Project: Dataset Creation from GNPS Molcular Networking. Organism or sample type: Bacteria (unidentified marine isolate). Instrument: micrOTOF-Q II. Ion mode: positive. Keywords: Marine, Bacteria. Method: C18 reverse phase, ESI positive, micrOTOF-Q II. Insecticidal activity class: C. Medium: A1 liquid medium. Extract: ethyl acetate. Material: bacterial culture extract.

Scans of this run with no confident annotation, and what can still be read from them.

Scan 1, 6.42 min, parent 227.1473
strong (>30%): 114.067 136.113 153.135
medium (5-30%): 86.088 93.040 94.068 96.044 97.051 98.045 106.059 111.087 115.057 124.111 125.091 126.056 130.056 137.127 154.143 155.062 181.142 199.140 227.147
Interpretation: Losses from the precursor: CH2O2 to 181.142. Formula: undetermined. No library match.

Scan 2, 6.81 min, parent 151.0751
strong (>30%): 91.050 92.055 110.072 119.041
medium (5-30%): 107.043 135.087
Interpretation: Best ion formula, uncertain: C9H11O2+. Some main peaks are unassigned, so the spectrum may be mixed.

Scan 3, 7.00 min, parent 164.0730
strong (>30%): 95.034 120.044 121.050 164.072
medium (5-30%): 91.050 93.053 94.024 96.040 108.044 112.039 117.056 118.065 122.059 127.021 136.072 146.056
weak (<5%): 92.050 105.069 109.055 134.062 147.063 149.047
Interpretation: C9H10NO2+; most likely C9H9NO2 as [M+H]+. No structure assigned. Confidence 0.76.
Peak formulas, by exact mass: 105.069 C8H9+ (CHNO2 lost); 108.044 C6H6NO+ (C3H4O lost); 112.039 C5H6NO2+ (C4H4 lost); 118.065 C8H8N+ (CH2O2 lost); 120.044 C7H6NO+ (C2H4O lost); 122.059 C7H8NO+ (C2H2O lost)

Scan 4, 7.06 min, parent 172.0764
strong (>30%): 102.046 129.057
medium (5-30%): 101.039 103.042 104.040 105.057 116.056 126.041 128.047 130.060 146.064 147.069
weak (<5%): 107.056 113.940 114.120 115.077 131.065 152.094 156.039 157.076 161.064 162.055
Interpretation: Fragments with one fitting formula: 101.039 C8H5+. Candidate ion formulas, none certain: C11H10NO+ (score 0.83, explains 44%). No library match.

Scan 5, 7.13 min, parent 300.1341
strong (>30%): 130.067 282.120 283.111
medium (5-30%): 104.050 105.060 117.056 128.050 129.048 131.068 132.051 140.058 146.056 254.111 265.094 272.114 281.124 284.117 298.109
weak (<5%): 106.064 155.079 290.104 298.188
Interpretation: Losses from the precursor: H2O to 282.120. Fragments with one fitting formula: 104.050 C7H6N+. Formula: undetermined. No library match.

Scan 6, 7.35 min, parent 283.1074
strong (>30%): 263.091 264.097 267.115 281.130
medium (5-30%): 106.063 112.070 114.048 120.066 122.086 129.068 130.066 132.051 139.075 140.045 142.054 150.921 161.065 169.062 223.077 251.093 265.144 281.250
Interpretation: Ion formula C16H15N2O3+; adduct and structure open. Another ion of the same compound would help confirm this. Some main peaks are unassigned, so the spectrum may be mixed.

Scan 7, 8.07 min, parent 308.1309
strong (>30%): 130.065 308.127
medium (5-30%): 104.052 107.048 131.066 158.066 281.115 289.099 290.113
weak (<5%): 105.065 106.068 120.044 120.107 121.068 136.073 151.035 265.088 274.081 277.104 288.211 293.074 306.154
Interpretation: C19H18NO3+; most likely C19H17NO3 as [M+H]+. No structure assigned. This scan alone may not settle the call. Confidence 0.86.
Peak formulas, by exact mass: 107.048 C7H7O+; 120.044 C7H6NO+; 130.065 C9H8N+; 281.115 C18H17O3+ (HCN lost); 308.127 C19H18NO3+ (precursor)

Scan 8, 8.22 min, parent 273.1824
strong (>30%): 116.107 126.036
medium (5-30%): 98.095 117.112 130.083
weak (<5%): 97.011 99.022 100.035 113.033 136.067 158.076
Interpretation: Best ion formula, uncertain: C13H25N2O4+. Class: Carboxylic acids and derivatives. Confidence 0.71.
Peak formulas, by exact mass: 98.095 C6H12N+; 116.107 C6H14NO+

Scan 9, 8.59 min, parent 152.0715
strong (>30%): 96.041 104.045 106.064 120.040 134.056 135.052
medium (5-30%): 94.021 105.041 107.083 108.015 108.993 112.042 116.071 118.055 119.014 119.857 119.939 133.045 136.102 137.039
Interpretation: C8H10NO2+; most likely C8H9NO2 as [M+H]+. No structure assigned. Some main peaks are unassigned, so the spectrum may be mixed.

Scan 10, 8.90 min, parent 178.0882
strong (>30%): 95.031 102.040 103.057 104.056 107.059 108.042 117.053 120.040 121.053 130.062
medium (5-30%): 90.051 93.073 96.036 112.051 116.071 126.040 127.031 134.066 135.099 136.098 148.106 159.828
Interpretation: Losses from the precursor: C2H5NO2 to 103.057. Fragments with one fitting formula: 116.071 C5H10NO2+. Formula: undetermined. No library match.

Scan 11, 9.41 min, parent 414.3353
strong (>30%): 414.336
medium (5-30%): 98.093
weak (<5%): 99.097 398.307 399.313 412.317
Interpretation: C27H44NO2+; most likely C27H43NO2 as [M+H]+. No structure assigned.

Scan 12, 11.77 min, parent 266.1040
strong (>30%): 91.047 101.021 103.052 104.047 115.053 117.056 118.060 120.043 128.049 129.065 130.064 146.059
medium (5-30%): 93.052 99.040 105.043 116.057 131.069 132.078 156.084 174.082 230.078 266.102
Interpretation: Fragments with one fitting formula: 128.049 C9H6N+. Formula: undetermined. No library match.

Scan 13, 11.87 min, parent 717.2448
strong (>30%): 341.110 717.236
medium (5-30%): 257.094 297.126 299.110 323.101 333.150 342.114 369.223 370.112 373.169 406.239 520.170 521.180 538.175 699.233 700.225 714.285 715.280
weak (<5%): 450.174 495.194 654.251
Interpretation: Losses from the precursor: H2O to 699.233. Candidate ion formulas, none certain: C32H40F3N2O13+ (score 0.34, explains 91%); C41H37N2O10+ (score 0.19, explains 85%); C34H41N2O15+ (score 0.08, explains 91%). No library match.

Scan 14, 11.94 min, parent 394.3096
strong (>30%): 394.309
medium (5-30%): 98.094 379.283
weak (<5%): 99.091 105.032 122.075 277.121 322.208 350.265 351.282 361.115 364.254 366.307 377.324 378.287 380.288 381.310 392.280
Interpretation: Best ion formula, uncertain: C27H40NO+. This scan alone may not settle the call. Confidence 0.82.
Ranked candidates for C27H39NO [M+H]+: CC1CCC2C(C)C3C(CC4C5CCC6=CC(=O)C=CC6(C)C5CCC43C)N2C1 (in silico) (0.11); something else (0.89)

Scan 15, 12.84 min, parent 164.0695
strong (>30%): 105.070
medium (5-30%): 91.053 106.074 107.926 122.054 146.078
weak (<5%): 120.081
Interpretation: Candidate ion formulas, none certain: C9H10NO2+ (score 0.62, explains 54%). The first would be C9H9NO2 as [M+H]+. Assuming C9H10NO2+: assigned ions: 105.070 C8H9+, 91.053 C7H7+. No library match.

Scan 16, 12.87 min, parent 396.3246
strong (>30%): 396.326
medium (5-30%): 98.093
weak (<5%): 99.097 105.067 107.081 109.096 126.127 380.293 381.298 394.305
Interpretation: Ion formula C27H42NO+; adduct and structure open.

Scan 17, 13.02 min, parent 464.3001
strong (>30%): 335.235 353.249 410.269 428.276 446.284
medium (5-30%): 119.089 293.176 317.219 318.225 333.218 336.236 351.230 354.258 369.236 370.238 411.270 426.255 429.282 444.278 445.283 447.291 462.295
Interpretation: C26H42NO6+; most likely C26H41NO6 as [M+H]+. No structure assigned. Class: Steroids and steroid derivatives. Confidence 0.88.
Peak formulas, by exact mass: 293.176 C17H25O4+; 333.218 C24H29O+; 335.235 C24H31O+; 351.230 C24H31O2+; 353.249 C24H33O2+; 354.258 C20H36NO4+; 410.269 C26H36NO3+ (3 H2O lost); 411.270 C23H39O6+ (C3H3N lost); 428.276 C26H38NO4+ (2 H2O lost); 446.284 C26H40NO5+ (H2O lost)
Ranked candidates for C26H41NO6 [M+H]+: 7-oxo-glycodeoxycholate, CC(CCC(=O)NCC(=O)O)C1CCC2C3C(=O)CC4CC(O)CCC4(C)C3CC(O)C12C (0.17); something else (0.83)

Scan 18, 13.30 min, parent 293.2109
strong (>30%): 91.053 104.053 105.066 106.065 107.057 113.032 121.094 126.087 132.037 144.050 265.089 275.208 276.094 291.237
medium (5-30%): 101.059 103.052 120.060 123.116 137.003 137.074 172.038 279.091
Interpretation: Best ion formula, uncertain: C18H29O3+. Another ion of the same compound would help confirm this. Some main peaks are unassigned, so the spectrum may be mixed.

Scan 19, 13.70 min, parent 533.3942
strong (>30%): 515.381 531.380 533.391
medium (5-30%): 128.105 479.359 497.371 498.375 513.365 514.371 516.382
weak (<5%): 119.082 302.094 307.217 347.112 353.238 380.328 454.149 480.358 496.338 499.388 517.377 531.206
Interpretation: Best ion formula, uncertain: C31H53N2O5+. Confidence 0.59.
Peak formulas, by exact mass: 119.082 C4H11N2O2+; 128.105 C7H14NO+; 380.328 C27H42N+; 479.359 C31H47N2O2+ (3 H2O lost); 497.371 C31H49N2O3+ (2 H2O lost); 515.381 C31H51N2O4+ (H2O lost); 533.391 C31H53N2O5+ (precursor)

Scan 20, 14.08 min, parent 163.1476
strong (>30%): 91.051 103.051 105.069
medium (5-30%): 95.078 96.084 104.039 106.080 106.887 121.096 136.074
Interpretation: Ion formula C12H19+; adduct and structure open. Some main peaks are unassigned, so the spectrum may be mixed.

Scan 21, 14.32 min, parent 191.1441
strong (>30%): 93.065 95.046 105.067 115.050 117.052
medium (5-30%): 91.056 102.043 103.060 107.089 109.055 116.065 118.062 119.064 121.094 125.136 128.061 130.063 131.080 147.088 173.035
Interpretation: Formula: undetermined. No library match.

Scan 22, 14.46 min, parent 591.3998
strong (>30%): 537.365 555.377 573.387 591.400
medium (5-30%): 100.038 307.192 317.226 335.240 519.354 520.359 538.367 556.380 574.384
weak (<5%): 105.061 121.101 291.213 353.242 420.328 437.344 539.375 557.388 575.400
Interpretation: Losses from the precursor: H2O to 573.387, 2 H2O to 555.377, 3 H2O to 537.365. Candidate ion formulas, none certain: C31H56N2NaO7+ (score 0.61, explains 91%); C33H55N2O7+ (score 0.39, explains 91%). The first would be C31H56N2O7 as [M+Na]+. Assuming C31H56N2NaO7+: peaks explained: 573.387 C31H54N2NaO6+, 335.240 C17H35O6+, 317.226 C24H29+, 291.213 C15H31O5+, 121.101 C9H13+. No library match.
